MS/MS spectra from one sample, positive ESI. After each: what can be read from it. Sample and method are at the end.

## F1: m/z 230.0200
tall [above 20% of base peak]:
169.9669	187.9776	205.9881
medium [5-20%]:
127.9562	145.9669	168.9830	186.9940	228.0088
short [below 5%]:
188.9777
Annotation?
Likely inorganic or metal-containing ion. Elutes at 33.1 min.

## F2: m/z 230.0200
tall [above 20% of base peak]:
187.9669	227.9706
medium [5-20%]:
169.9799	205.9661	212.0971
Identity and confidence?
Likely inorganic or metal-containing ion. This scan alone may not settle the call. Elutes at 33.1 min.

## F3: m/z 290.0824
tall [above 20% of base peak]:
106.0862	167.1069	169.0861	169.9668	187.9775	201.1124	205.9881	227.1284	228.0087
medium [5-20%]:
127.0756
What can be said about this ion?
Fragments with one fitting formula: 127.0756 C7H11O2+, 106.0862 C4H12NO2+. Elutes at 33.1 min.

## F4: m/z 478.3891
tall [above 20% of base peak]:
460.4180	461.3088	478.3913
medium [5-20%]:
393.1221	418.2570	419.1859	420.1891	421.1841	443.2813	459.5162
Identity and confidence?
Ion formula probably C29H52NO4+. This scan alone may not settle the call. Elutes at 33.2 min.

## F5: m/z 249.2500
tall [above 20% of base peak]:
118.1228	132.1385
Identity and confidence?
Not annotated. Elutes at 33.2 min.

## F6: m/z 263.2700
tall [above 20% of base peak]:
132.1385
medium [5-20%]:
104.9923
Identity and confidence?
Ion formula probably C14H35N2O2+. Elutes at 33.3 min.
Peak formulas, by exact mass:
- 132.1385: C7H18NO+

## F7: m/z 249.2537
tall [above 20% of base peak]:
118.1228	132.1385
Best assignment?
Fragments with one fitting formula: 132.1385 C7H18NO+, 118.1228 C6H16NO+. Elutes at 33.4 min.

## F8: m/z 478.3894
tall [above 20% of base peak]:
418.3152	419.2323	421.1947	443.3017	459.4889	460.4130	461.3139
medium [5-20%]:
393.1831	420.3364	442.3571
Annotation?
Ion formula probably C29H52NO4+. This scan alone may not settle the call. Elutes at 33.4 min.

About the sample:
Acquired on: LTQ Velos ETD
Study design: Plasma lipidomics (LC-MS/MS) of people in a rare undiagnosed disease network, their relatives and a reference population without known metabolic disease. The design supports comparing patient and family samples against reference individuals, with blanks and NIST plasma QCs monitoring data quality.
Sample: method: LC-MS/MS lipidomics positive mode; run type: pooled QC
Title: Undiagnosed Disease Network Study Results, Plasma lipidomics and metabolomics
